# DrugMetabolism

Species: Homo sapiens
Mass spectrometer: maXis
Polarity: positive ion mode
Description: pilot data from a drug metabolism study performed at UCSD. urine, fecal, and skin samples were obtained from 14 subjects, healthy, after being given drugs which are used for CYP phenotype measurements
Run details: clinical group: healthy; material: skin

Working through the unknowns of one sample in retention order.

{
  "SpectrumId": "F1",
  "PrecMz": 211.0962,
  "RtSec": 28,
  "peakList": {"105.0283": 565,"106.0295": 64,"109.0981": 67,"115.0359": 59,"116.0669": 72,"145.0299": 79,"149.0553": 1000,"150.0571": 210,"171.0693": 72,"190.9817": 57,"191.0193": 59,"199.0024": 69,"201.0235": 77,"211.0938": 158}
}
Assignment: Ion formula C11H15O4+; adduct and structure open. This scan alone may not settle the call. Some main peaks are unassigned, so the spectrum may be mixed.

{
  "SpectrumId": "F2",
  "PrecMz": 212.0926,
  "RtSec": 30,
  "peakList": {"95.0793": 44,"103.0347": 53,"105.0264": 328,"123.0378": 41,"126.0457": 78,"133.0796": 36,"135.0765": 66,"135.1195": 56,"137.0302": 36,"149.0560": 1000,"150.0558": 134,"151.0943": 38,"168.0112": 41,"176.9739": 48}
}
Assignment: Tentative composition C10H14NO4+. Some main peaks are unassigned, so the spectrum may be mixed.

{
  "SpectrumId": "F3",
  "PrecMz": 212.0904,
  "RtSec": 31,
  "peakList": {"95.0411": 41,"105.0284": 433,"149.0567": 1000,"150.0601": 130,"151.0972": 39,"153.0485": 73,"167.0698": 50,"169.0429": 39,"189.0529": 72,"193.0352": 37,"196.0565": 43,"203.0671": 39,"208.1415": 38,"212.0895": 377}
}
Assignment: Tentative composition C10H14NO4+. Some main peaks are unassigned, so the spectrum may be mixed.

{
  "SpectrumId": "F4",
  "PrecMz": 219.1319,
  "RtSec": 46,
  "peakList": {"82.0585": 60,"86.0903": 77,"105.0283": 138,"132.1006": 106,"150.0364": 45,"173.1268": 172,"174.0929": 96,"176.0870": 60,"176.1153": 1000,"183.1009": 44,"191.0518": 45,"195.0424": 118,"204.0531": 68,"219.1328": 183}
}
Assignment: Likely formula C9H18N2O4 ([M+H]+, ion C9H19N2O4+). This scan alone may not settle the call.
Annotated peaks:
  105.0283 = C2H5N2O3+
  132.1006 = C6H14NO2+
  173.1268 = C8H17N2O2+
  219.1328 = C9H19N2O4+ (precursor)
Candidates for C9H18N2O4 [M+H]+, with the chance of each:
  Serylleucine, CC(C)CC(NC(=O)C(N)CO)C(=O)O, p=0.18
  not listed, p=0.82

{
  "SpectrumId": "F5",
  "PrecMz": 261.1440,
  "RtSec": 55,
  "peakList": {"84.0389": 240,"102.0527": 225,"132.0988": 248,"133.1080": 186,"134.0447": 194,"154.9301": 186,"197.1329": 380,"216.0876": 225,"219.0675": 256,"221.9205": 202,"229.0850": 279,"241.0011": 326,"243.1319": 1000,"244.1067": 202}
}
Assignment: Tentative composition C11H21N2O5+. This scan alone may not settle the call.

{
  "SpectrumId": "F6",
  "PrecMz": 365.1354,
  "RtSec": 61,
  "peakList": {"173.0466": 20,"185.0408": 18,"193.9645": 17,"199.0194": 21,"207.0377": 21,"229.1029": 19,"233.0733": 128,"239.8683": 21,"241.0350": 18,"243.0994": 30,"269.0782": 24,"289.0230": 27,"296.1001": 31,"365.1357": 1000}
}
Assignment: Ion formula C20H22NaO5+; adduct and structure open. Another ion of the same compound would help confirm this.

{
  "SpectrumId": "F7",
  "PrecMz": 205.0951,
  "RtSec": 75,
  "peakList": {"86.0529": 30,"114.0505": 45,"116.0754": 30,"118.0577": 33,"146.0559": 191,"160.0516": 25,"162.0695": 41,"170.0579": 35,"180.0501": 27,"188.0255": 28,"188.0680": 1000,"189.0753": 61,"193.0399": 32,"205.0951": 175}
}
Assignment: [M+H]+ of C11H12N2O2; best candidate, uncertain: Tryptophan, NC(Cc1c[nH]c2ccccc12)C(=O)O. This scan alone may not settle the call.
Annotated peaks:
  188.0680 = C11H10NO2+
  205.0951 = C11H13N2O2+ (precursor)
Candidates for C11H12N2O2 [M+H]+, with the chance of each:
  Tryptophan, NC(Cc1c[nH]c2ccccc12)C(=O)O, p=0.63
  not listed, p=0.37

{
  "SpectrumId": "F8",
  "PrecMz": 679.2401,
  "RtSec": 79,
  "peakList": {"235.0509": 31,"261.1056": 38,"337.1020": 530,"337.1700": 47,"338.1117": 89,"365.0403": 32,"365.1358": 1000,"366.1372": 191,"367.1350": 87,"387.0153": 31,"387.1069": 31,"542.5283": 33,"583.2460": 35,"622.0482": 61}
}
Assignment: Tentative composition C35H35N8O5S+. This scan alone may not settle the call.
Candidates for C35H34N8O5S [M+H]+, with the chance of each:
  [C-]#[N+]C(=Cc1cc2c(s1)-c1ccc(N(C)CCOC(=O)NCc3ccc(COc4nc(N)nc5nc[nH]c45)cc3)cc1C2(C)C)C(=O)OC, p=0.09
  COC(=O)C(C#N)=Cc1cc2c(s1)-c1ccc(N(C)CCOC(=O)NCc3ccc(COc4nc(N)nc5nc[nH]c45)cc3)cc1C2(C)C, p=0.04
  not listed, p=0.87

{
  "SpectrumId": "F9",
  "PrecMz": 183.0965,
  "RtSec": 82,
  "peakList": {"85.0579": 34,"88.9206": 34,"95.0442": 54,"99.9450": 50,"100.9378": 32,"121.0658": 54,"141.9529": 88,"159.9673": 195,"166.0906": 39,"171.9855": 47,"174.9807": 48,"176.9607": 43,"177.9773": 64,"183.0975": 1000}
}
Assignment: Reads as inorganic or metal-containing ion. This scan alone may not settle the call.

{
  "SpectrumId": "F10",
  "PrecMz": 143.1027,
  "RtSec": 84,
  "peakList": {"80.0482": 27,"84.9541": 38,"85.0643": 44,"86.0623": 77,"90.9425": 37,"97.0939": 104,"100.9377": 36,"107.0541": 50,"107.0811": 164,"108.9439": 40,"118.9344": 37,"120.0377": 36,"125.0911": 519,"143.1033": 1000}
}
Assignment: Tentative composition C6H16NaO2+. Another ion of the same compound would help confirm this.

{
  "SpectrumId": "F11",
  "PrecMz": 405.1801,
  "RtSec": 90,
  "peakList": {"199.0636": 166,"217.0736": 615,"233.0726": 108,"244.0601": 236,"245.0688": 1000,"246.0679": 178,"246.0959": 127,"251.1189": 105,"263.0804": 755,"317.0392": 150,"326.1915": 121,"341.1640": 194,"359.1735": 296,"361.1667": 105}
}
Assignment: Tentative composition C24H25N2O4+. This scan alone may not settle the call.
Annotated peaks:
  217.0736 = C15H9N2+
  244.0601 = C13H10NO4+
  245.0688 = C16H9N2O+
  251.1189 = C16H15N2O+
  263.0804 = C16H11N2O2+
  341.1640 = C23H21N2O+
  359.1735 = C23H23N2O2+

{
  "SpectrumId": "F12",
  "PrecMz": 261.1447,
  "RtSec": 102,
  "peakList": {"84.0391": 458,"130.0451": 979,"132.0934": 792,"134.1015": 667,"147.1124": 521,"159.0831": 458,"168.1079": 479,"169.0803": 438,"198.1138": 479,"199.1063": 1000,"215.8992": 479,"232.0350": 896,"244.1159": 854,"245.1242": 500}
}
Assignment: Tentative composition C11H21N2O5+. This scan alone may not settle the call.

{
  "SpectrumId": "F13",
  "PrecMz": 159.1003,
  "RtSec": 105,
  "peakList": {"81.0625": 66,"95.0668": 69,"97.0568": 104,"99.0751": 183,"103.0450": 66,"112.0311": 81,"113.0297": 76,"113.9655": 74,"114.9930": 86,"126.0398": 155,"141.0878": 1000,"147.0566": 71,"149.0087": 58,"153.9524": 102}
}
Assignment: Ion formula C8H15O3+; adduct and structure open. This scan alone may not settle the call.

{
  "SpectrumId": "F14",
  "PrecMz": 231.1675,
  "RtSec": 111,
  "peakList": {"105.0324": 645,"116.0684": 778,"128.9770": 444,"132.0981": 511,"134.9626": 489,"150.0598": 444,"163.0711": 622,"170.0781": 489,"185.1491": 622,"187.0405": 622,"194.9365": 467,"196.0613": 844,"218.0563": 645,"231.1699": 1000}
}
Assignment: Tentative composition C11H23N2O3+. This scan alone may not settle the call. Some main peaks are unassigned, so the spectrum may be mixed.

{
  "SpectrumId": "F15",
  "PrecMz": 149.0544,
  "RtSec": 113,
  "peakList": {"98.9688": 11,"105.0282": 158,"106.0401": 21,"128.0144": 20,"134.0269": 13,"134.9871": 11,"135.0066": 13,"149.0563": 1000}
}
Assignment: Tentative formulas, best first: C4H9N2O4+, score 0.18. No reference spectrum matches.

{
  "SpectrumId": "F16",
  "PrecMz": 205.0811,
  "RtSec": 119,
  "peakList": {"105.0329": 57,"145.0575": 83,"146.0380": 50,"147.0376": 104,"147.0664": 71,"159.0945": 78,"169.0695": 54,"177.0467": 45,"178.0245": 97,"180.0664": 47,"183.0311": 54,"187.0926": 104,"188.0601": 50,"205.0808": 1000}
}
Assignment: Tentative composition C10H14NaO3+. This scan alone may not settle the call.

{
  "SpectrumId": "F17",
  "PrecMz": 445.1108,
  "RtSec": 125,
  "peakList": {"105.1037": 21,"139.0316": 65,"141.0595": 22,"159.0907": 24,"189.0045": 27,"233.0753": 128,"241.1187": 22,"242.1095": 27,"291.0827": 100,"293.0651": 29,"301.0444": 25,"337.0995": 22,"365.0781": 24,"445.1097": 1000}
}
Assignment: Likely formula C20H22O10 ([M+Na]+, ion C20H22NaO10+). Another ion of the same compound would help confirm this.
Annotated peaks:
  233.0753 = C11H14NaO4+
  293.0651 = C14H13O7+
  337.0995 = C18H18NaO5+
  445.1097 = C20H22NaO10+ (precursor)

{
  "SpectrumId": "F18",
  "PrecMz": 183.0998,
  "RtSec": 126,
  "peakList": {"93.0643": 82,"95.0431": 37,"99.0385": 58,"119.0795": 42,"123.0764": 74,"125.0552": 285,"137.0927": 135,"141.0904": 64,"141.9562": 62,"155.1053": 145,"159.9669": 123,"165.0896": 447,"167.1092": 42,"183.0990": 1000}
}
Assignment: Tentative composition C10H15O3+.

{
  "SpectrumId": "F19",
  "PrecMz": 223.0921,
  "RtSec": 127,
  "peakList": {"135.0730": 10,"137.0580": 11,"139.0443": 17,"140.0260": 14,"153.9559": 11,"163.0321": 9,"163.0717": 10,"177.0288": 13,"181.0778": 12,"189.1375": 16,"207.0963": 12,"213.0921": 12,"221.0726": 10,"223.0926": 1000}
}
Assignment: Tentative composition C10H16NaO4+. This scan alone may not settle the call.

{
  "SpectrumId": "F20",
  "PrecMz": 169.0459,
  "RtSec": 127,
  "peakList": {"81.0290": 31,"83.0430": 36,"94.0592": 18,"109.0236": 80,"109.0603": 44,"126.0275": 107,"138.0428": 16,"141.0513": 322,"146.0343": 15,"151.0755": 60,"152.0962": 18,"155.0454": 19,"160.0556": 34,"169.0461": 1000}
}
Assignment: Tentative composition C6H10NaO4+. This scan alone may not settle the call.
Annotated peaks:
  81.0290 = C3H6NaO+
  141.0513 = C5H10NaO3+
  169.0461 = C6H10NaO4+ (precursor)

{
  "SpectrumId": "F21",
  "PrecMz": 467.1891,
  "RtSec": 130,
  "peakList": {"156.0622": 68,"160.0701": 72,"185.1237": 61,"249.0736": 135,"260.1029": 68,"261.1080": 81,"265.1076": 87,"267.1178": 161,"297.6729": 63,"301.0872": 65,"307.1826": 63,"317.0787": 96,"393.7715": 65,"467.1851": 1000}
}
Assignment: Tentative composition C21H32NaO10+. Another ion of the same compound would help confirm this.

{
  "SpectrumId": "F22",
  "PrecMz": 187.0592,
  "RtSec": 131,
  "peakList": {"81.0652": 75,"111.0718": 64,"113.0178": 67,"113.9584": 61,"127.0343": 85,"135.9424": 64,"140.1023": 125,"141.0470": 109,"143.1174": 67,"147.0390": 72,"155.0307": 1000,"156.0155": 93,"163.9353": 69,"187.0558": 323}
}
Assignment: Ion formula C8H11O5+; adduct and structure open. This scan alone may not settle the call. Some main peaks are unassigned, so the spectrum may be mixed.

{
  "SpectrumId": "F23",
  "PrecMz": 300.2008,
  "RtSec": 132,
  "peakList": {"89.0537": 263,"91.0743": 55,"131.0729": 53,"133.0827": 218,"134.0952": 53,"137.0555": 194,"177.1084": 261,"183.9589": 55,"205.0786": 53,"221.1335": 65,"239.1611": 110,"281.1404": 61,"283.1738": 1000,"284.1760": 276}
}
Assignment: Tentative composition C12H30NO7+. Another ion of the same compound would help confirm this. Some main peaks are unassigned, so the spectrum may be mixed.

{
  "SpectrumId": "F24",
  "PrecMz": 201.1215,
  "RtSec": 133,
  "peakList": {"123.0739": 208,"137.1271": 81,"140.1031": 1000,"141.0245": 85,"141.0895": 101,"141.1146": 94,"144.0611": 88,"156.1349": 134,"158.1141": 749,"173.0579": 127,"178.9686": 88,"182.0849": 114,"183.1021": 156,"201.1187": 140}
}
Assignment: Ion formula C9H17N2O3+; adduct and structure open. This scan alone may not settle the call. Some main peaks are unassigned, so the spectrum may be mixed.

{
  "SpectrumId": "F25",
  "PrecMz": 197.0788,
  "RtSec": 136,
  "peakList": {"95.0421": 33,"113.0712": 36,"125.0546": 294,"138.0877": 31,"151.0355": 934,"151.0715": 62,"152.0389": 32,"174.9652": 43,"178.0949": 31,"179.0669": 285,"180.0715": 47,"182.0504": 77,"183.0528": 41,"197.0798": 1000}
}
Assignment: Ion formula C10H13O4+; adduct and structure open. This scan alone may not settle the call.

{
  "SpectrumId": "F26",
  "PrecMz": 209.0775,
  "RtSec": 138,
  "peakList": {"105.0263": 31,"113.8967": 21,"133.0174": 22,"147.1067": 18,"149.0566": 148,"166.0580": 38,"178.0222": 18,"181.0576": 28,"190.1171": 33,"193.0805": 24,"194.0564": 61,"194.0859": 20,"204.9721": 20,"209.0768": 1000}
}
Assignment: Tentative composition C9H14NaO4+. This scan alone may not settle the call.

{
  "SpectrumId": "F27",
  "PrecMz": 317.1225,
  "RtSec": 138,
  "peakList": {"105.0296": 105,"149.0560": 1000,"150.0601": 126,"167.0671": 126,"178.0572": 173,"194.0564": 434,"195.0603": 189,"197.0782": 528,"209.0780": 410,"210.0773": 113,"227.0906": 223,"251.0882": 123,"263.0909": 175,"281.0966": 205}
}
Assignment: Ion formula C14H21O8+; adduct and structure open. Possibly formed in the source.

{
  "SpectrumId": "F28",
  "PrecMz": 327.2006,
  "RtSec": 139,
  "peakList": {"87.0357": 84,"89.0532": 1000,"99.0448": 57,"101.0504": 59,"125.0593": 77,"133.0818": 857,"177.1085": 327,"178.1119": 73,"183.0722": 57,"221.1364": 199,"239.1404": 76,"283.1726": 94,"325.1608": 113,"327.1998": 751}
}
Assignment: Tentative composition C14H31O8+. This scan alone may not settle the call. Some main peaks are unassigned, so the spectrum may be mixed.

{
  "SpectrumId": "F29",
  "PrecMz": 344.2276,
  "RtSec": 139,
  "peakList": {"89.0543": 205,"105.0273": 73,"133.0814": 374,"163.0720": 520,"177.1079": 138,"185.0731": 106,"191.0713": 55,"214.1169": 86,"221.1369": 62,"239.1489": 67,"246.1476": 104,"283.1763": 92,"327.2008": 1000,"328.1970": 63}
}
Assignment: Tentative composition C14H34NO8+. Another ion of the same compound would help confirm this. Some main peaks are unassigned, so the spectrum may be mixed.
